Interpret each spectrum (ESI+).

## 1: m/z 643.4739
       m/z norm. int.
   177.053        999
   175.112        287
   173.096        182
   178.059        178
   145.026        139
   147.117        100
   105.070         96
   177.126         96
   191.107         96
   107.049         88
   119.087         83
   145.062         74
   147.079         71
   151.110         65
Ranked ion formulas (unconfirmed): C34H68NaO9+, score 0.13. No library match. Retention 995 s.

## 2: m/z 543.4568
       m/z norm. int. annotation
   175.111        999 C12H15O+
   147.118        355
   133.068        333
   145.102        300  C11H13+
   189.090        250 C12H13O2+
   191.109        205
   149.132        133
   467.388        132 C32H51O2+
   176.115        130
   175.144        124 C8H19N2O2+
    95.083        109
   107.049        108   C7H7O+
   425.377        106
   163.144        100 C7H19N2O2+
Tentative composition C34H59N2O3+. A better scan would help confirm this. Confidence 0.79. Retention 980 s.

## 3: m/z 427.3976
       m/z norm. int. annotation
   427.393        999 C30H51O+ precursor
   191.179        937  C14H23+
   205.195        888  C15H25+
   219.210        883  C16H27+
   409.383        608  C30H49+
   109.101        607   C8H13+
   163.148        387  C12H19+
    95.086        365   C7H11+
   149.133        272
   203.180        268  C15H23+
   123.117        266
   410.387        222
   135.118        196  C10H15+
   217.195        192  C16H25+
Tentative composition C30H51O+. A better scan would help confirm this. Confidence 0.69. Retention 982 s.

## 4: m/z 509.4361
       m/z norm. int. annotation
   490.421        999
   175.112        647 C12H15O+
   151.111        580 C10H15O+
   491.422        423
   191.108        422 C12H15O2+
   145.101        383  C11H13+
   456.393        349
   147.117        248
   193.123        242 C12H17O2+
   451.380        234 C28H51O4+
   176.116        228
   133.102        225  C10H13+
   457.397        225 C26H53N2O4+
   146.105        219
Tentative composition C30H57N2O4+. A better scan would help confirm this. Confidence 0.66. Retention 999 s.

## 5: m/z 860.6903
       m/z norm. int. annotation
   680.618        999 C42H82NO5+
   681.620        498
   662.606        189 C42H80NO4+
   842.666        125 C48H92NO10+
   682.624         91
   843.673         71
   663.611         69
Tentatively the lipid HexCer 42:1;O5 (C48H93NO11, [M+H]+). Confidence 0.65. Retention 979 s.

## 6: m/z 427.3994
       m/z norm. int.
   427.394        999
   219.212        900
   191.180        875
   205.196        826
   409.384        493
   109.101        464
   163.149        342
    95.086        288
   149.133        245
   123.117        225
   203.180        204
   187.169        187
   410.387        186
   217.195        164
Fragments with one fitting formula: 163.149 C12H19+, 95.086 C7H11+. Formula: undetermined. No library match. Retention 989 s.

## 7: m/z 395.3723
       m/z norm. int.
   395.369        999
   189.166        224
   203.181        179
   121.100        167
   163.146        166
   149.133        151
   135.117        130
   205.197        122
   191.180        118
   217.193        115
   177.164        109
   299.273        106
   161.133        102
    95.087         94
Fragments with one fitting formula: 95.087 C7H11+. Formula: undetermined. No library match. Retention 991 s.

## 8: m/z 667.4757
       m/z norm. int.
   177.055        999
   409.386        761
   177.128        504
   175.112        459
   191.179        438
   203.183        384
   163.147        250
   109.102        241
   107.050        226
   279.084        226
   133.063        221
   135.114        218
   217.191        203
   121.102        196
Fragments with one fitting formula: 109.102 C8H13+. Formula: undetermined. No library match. Retention 992 s.

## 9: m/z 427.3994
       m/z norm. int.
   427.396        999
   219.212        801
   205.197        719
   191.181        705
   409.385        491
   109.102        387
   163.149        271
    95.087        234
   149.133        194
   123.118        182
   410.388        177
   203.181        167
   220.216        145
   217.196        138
Fragments with one fitting formula: 163.149 C12H19+, 109.102 C8H13+, 95.087 C7H11+. Ranked ion formulas (unconfirmed): C29H51N2+, score 0.24. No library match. Retention 986 s.

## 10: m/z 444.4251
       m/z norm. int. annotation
   409.385        999  C30H49+
   191.181        662  C14H23+
   177.165        619  C13H21+
   427.397        576 C30H51O+
   163.149        548  C12H19+
   149.134        475
   219.212        470  C16H27+
   109.102        431   C8H13+
   137.133        430  C10H17+
    95.087        407   C7H11+
   410.388        357
   135.117        343  C10H15+
   123.117        326
   205.196        303  C15H25+
Likely formula C30H50O ([M+NH4]+, ion C30H54NO+). Class: Prenol lipids. Confidence 0.88. Retention 987 s.

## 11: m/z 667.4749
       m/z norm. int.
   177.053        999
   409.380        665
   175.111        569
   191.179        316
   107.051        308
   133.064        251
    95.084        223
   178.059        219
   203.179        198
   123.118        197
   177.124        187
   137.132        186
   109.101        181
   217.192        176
Formula: undetermined. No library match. Retention 993 s.

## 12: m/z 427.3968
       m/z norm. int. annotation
   191.180        999  C14H23+
   205.195        939  C15H25+
   427.393        894 C30H51O+ precursor
   219.210        873  C16H27+
   409.381        538  C30H49+
   109.101        489   C8H13+
    95.086        399   C7H11+
   163.148        356  C12H19+
   123.117        324
   149.132        228
   203.179        223  C15H23+
   217.194        221  C16H25+
   410.384        221
   425.378        190
Likely formula C30H50O ([M+H]+, ion C30H51O+). A better scan would help confirm this. Confidence 0.72. Retention 980 s.

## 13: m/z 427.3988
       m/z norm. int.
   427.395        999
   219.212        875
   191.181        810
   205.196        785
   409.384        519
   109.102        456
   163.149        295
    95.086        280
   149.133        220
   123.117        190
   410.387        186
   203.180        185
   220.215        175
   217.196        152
Fragments with one fitting formula: 109.102 C8H13+, 95.086 C7H11+. Formula: undetermined. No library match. Retention 985 s.

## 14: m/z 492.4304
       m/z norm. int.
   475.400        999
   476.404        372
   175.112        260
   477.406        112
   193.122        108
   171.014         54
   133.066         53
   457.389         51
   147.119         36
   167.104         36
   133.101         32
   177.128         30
Precursor loses NH3 to 475.400. Ranked ion formulas (unconfirmed): C27H58NO6+, score 0.48. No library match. Retention 989 s.

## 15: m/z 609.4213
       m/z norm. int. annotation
   177.055        999 C10H9O3+
   175.111        167 C12H15O+
   133.064        144   C9H9O+
   178.058        113
   145.028         84  C9H5O2+
   107.049         35
Tentative composition C38H57O6+. Confidence 0.85. Retention 978 s.

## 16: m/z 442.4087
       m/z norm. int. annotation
   425.377        999 C30H49O+
   407.366        749  C30H47+
   177.163        437  C13H21+
   426.380        357
   408.370        274
   203.179        220  C15H23+
   189.164        172  C14H21+
   191.180        146  C14H23+
   409.379        137
   195.173        116 C13H23O+
   427.389        104
   109.101         91   C8H13+
   217.195         87  C16H25+
   231.210         74  C17H27+
Tentative composition C30H52NO+. Another ion of the same compound would help confirm this. Confidence 0.65. Retention 1001 s.

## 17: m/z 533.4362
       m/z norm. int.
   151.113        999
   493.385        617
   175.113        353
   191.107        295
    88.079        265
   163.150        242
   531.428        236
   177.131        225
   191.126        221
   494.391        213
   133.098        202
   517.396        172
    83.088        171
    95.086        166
Fragments with one fitting formula: 151.113 C10H15O+. Formula: undetermined. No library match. Retention 982 s.

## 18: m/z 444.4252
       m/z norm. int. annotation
   409.383        999  C30H49+
   149.133        958
   121.101        654
   177.165        595  C13H21+
   135.117        591  C10H15+
   123.117        585
   109.102        578   C8H13+
   137.133        568  C10H17+
   191.180        502  C14H23+
   163.149        485  C12H19+
    95.086        446   C7H11+
   203.180        371  C15H23+
   410.387        341
    81.071        322    C6H9+
Likely formula C30H50O ([M+NH4]+, ion C30H54NO+). Class: Prenol lipids. Confidence 0.87. Retention 991 s.

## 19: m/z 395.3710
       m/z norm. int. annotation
   395.366        999 C29H47+ precursor
   147.116        238
   297.257        202  C22H33+
   161.132        196  C12H17+
   175.149        167  C13H19+
   149.132        145
    95.085        122   C7H11+
   203.180        103  C15H23+
   163.147         96  C12H19+
   109.101         95   C8H13+
   135.116         90  C10H15+
   257.224         89  C19H29+
   121.101         87
   173.132         85  C13H17+
Tentative composition C29H47+. Confidence 0.80. Retention 1002 s.

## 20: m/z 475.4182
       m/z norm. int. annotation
   177.128        999 C12H17O+
   107.049        275   C7H7O+
   191.106        199 C12H15O2+
   173.096        167 C12H13O+
   178.130        140
    97.065        123   C6H9O+
   175.111         98 C12H15O+
   145.101         95  C11H13+
   135.080         70  C9H11O+
    83.086         69   C6H11+
   149.132         49
   473.359         47
   195.137         46 C12H19O2+
   455.387         42
Tentative composition C31H55O3+. Confidence 0.79. Retention 1000 s.

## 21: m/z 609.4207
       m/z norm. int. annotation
   177.055        999 C10H9O3+
   133.064        132   C9H9O+
   175.112        130 C12H15O+
   145.028        117  C9H5O2+
   178.058        111
   607.394         82
   147.116         39
   107.050         31
Tentative composition C38H57O6+. Confidence 0.85. Retention 993 s.

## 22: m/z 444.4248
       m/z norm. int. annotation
   409.384        999  C30H49+
   191.180        681  C14H23+
   427.395        598 C30H51O+
   219.212        542  C16H27+
   163.148        452  C12H19+
   109.102        417   C8H13+
   177.164        415  C13H21+
   149.133        414
    95.086        370   C7H11+
   137.133        362  C10H17+
   410.387        348
   123.117        302
   205.196        299  C15H25+
   135.117        269  C10H15+
Likely formula C30H50O ([M+NH4]+, ion C30H54NO+). Class: Prenol lipids. A better scan would help confirm this. Confidence 0.82. Retention 985 s.

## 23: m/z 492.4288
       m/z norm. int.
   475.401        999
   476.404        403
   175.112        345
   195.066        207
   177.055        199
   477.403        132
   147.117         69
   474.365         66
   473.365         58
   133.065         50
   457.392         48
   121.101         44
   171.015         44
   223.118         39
Precursor loses NH3 to 475.401. Ranked ion formulas (unconfirmed): C27H58NO6+, score 0.73. Under C27H58NO6+: assigned ions: 475.401 C27H55O6+, 457.392 C27H53O5+, 175.112 C12H15O+, 133.065 C9H9O+. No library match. Retention 984 s.

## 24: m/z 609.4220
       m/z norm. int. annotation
   177.055        999 C10H9O3+
   175.112        160 C12H15O+
   133.065        124   C9H9O+
   178.058        110
   145.028         84  C9H5O2+
   107.049         32
Tentative composition C38H57O6+. Confidence 0.85. Retention 977 s.

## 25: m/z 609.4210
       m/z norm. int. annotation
   177.055        999 C10H9O3+
   175.111        159 C12H15O+
   133.065        156   C9H9O+
   178.058        137
   607.395         88
   145.028         87  C9H5O2+
   107.049         41   C7H7O+
Tentative composition C38H57O6+. Confidence 0.85. Retention 995 s.

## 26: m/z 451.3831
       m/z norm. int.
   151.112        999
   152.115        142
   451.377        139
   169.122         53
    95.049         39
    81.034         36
Ranked ion formulas (unconfirmed): C28H51O4+, score 0.17. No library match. Retention 1000 s.

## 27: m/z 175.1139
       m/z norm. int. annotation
   133.065        999   C9H9O+
   175.111        944 C12H15O+ precursor
   118.090        198
   107.048        183   C7H7O+
    94.072        151
   132.160        149
    93.072        136
   151.984        136
   117.064        130
   158.956        119
   119.086        107   C9H11+
   145.035         72
Tentative composition C12H15O+. Possibly formed in the source. Confidence 0.77. Retention 994 s.

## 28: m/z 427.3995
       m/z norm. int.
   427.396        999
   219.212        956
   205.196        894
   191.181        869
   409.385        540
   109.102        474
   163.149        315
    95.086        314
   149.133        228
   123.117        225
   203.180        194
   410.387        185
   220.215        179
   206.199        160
Fragments with one fitting formula: 163.149 C12H19+, 109.102 C8H13+, 95.086 C7H11+. Formula: undetermined. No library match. Retention 988 s.

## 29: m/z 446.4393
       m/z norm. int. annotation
   149.131        999
    95.086        966   C7H11+
   191.181        865  C14H23+
   137.132        858  C10H17+
   109.100        671   C8H13+
   135.115        617  C10H15+
   409.378        590
   123.117        587
   163.147        525  C12H19+
   177.164        481  C13H21+
    85.066        452   C5H9O+
   121.102        451
   429.405        449 C30H53O+
   151.148        374  C11H19+
Likely formula C30H52O ([M+NH4]+, ion C30H56NO+). Confidence 0.82. Retention 997 s.

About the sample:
Organism or sample type: Euphorbia hyssopifolia
Acquired on: Maxis II q-TOF
Preparation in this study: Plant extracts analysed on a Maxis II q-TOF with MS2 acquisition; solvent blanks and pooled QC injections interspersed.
Sample: material: stem
Title: Various plant parts
Keywords: Euphorbia, LC-MS
